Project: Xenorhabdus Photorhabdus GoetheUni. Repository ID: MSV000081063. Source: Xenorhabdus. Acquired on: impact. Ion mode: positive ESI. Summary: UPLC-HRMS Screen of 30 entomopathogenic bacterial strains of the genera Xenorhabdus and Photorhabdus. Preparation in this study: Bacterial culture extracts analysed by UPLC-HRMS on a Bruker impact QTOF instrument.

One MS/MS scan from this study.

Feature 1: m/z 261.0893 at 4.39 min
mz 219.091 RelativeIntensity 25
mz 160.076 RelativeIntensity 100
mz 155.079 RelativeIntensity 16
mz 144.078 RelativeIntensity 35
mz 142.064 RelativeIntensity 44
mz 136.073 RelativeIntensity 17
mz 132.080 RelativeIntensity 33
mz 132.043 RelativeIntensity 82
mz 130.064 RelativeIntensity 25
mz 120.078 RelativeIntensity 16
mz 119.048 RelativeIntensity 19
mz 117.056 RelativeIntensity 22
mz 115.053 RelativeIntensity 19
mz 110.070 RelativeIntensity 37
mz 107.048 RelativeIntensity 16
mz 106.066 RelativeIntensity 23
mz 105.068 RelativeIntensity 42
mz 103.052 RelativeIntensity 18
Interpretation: Best ion formula, uncertain: C10H17N2O4S+. This spectrum alone may not be enough to confirm it.
Annotated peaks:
  103.052 C8H7+
  105.068 C8H9+
  106.066 C7H8N+
  107.048 C7H7O+
  115.053 C9H7+
  119.048 C8H7O+
  130.064 C9H8N+
  132.043 C8H6NO+
  132.080 C9H10N+
  136.073 C8H10NO+
  142.064 C10H8N+
  155.079 C7H11N2O2+
